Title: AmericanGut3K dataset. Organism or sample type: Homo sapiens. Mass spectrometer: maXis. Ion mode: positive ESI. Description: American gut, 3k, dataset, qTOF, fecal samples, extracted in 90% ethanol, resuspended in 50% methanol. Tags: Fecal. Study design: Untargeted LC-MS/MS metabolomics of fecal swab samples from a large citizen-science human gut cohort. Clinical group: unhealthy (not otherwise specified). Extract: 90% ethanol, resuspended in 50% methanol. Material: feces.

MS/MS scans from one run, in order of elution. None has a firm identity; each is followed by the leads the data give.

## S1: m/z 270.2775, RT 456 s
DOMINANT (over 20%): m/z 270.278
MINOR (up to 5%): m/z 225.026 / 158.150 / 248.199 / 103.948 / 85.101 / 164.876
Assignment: Composition C17H36NO+; not identified further. This scan alone may not settle the call.

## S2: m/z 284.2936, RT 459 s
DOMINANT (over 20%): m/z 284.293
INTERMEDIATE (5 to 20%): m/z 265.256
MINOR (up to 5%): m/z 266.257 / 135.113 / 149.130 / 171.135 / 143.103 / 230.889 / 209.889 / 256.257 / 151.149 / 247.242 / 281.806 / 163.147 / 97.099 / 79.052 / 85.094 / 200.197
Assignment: Composition C18H38NO+; not identified further. This scan alone may not settle the call.

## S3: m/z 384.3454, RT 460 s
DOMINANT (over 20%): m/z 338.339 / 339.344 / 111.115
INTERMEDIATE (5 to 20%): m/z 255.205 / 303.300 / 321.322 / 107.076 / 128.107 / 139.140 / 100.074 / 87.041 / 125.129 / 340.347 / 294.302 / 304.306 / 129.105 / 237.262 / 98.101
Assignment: Tentative composition C23H46NO3+.

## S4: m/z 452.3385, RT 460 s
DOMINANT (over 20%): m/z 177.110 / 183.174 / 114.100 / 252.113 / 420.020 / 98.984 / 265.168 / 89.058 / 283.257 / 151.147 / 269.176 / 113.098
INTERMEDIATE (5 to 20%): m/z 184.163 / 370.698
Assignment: Tentative composition C26H46NO5+. This scan alone may not settle the call.

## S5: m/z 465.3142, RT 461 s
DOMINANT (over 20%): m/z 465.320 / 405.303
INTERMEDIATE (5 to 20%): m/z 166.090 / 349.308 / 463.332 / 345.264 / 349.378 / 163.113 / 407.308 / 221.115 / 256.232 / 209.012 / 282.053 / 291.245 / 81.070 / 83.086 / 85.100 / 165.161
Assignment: Small ions: 81.070 C6H9+.

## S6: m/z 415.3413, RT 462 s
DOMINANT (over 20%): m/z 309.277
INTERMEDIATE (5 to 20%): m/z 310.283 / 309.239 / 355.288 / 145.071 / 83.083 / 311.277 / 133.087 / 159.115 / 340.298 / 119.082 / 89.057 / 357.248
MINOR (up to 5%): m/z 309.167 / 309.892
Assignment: Tentatively 2-[2-(2-hydroxyethoxy)ethoxy]ethyl (Z)-octadec-9-enoate, CCCCCCCCC=CCCCCCCCC(=O)OCCOCCOCCO or a related isomer (C24H46O5, [M+H]+). Likely class: Fatty Acyls. This scan alone may not settle the call. Confidence 0.55.
Peak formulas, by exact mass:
309.277: C20H37O2+
Candidates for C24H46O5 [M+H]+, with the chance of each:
2-[2-(2-hydroxyethoxy)ethoxy]ethyl (Z)-octadec-9-enoate, CCCCCCCCC=CCCCCCCCC(=O)OCCOCCOCCO: 0.55
other: 0.45

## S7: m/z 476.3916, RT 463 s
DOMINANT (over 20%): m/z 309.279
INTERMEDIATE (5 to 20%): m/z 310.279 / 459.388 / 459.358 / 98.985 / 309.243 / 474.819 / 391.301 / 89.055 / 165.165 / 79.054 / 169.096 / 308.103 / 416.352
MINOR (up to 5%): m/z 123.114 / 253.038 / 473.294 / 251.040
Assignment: Tentative composition C26H54NO6+. This scan alone may not settle the call. Some main peaks are unassigned, so the spectrum may be mixed.

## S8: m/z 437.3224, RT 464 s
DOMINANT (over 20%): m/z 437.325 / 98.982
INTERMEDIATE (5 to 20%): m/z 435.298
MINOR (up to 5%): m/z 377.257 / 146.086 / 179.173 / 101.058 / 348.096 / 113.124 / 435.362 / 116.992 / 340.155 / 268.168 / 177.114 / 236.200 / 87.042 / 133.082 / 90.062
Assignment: Tentative composition C24H46NaO5+. Another ion of the same compound would help confirm this.

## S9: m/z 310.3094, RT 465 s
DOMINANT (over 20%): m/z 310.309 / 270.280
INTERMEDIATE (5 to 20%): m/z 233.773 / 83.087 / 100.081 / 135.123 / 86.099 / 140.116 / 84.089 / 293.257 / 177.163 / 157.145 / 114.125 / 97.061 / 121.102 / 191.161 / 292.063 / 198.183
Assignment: Composition C20H40NO+; not identified further. This scan alone may not settle the call.

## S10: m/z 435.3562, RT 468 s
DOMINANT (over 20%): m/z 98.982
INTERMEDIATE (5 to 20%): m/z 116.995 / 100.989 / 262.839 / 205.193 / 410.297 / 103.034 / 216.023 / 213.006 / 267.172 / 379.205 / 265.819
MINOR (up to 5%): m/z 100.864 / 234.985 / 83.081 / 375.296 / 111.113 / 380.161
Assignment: Tentative composition C24H48N2NaO3+. This scan alone may not settle the call. Some main peaks are unassigned, so the spectrum may be mixed.

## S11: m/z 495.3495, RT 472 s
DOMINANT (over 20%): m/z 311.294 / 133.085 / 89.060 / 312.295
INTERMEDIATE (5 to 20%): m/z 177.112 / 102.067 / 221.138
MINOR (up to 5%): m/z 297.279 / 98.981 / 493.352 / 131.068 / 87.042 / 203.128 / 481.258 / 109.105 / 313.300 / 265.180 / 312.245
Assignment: Tentative composition C32H47O4+. This scan alone may not settle the call. Confidence 0.70.
Peak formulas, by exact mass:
297.279: C19H37O2+
311.294: C20H39O2+

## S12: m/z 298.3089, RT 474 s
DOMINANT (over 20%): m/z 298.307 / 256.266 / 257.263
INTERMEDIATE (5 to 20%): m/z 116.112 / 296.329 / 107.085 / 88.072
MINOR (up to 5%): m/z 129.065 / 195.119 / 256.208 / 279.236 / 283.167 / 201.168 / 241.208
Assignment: No confident match or formula.

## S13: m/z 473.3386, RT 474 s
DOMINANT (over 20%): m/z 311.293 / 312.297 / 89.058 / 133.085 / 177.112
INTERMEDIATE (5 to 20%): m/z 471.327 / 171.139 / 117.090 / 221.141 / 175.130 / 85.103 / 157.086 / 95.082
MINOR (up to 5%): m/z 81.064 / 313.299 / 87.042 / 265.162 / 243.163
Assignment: Tentative composition C28H45N2O4+. This scan alone may not settle the call. Confidence 0.68.
Peak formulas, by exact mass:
157.086: C8H13O3+
311.293: C20H39O2+

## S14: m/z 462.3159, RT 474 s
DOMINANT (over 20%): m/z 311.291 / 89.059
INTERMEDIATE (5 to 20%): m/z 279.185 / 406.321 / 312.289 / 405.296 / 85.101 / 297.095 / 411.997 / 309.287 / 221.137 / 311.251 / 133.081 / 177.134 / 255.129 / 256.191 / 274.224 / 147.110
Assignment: Small ions: 89.059 C4H9O2+, 85.101 C6H13+.

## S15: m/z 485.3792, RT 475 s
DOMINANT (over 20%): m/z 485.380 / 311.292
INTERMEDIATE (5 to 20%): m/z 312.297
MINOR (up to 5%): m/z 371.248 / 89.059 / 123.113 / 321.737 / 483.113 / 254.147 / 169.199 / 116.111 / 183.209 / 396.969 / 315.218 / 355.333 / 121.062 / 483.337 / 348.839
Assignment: C26H54NaO6+; most likely C26H54O6 as [M+Na]+. No structure assigned. Another ion of the same compound would help confirm this. Confidence 0.80.
Peak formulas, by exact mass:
311.292: C20H39O2+
485.380: precursor

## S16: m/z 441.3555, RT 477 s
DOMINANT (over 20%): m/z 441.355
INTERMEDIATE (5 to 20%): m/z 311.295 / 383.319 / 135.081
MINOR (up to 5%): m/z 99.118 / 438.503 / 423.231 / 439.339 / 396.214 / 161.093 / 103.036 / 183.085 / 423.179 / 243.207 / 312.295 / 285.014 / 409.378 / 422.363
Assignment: Tentative composition C26H49O5+. This scan alone may not settle the call.

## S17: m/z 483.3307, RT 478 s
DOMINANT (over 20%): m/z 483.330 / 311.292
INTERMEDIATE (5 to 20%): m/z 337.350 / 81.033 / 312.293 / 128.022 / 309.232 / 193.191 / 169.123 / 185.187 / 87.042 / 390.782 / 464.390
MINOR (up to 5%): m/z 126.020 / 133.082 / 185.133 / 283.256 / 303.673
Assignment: Tentative composition C25H48NaO7+. Another ion of the same compound would help confirm this.

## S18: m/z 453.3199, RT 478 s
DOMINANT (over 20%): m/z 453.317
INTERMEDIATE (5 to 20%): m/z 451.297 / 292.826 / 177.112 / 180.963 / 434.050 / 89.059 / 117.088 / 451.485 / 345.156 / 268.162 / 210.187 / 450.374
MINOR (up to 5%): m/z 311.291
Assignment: Tentative composition C26H45O6+. This scan alone may not settle the call.

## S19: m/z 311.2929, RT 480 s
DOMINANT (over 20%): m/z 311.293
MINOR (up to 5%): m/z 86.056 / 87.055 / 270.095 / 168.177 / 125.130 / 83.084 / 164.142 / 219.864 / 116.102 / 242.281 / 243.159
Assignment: Composition C20H39O2+; not identified further. This scan alone may not settle the call.

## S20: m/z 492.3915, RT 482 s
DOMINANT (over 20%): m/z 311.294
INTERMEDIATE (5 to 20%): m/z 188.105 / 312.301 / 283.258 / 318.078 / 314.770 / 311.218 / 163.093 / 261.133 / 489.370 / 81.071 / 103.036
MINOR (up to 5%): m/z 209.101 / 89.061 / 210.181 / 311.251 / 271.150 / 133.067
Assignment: Tentative composition C26H54NO7+. Another ion of the same compound would help confirm this. Confidence 0.69.
Peak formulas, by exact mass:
81.071: C6H9+
209.101: C8H17O6+
261.133: C12H21O6+
311.294: C20H39O2+

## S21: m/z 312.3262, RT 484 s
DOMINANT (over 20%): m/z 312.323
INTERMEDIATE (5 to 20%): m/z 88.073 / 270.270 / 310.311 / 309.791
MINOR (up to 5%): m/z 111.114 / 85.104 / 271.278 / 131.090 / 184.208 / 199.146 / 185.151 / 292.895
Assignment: Composition C20H42NO+; not identified further. This scan alone may not settle the call.

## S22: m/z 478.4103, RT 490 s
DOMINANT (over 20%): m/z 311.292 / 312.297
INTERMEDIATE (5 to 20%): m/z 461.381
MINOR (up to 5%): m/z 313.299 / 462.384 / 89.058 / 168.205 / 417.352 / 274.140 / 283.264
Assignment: Composition C26H56NO6+; not identified further. Some main peaks are unassigned, so the spectrum may be mixed.

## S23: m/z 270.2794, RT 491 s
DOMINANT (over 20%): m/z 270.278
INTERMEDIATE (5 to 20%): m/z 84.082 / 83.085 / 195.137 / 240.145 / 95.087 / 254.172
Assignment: Composition C17H36NO+; not identified further.

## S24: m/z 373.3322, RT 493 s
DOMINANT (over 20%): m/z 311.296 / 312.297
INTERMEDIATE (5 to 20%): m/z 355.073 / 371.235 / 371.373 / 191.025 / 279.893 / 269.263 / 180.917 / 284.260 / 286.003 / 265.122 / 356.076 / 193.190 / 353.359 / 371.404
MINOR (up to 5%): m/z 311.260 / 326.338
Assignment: C22H45O4+; most likely C22H44O4 as [M+H]+. No structure assigned. Confidence 0.74.
Peak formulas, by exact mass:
311.296: C20H39O2+
Candidates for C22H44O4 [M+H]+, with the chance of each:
2-(2-hydroxyethoxy)ethyl octadecanoate, CCCCCCCCCCCCCCCCCC(=O)OCCOCCO: 0.46
2-(2-hydroxyethoxy)ethyl 16-methylheptadecanoate, CC(C)CCCCCCCCCCCCCCC(=O)OCCOCCO: 0.13
other: 0.41

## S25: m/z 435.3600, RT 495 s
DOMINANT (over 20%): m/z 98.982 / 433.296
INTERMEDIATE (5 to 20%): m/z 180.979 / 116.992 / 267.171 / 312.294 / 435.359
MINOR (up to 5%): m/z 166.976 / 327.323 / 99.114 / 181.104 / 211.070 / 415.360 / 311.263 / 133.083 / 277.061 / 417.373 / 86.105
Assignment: Composition C24H52O4P+; not identified further. This scan alone may not settle the call. Some main peaks are unassigned, so the spectrum may be mixed.
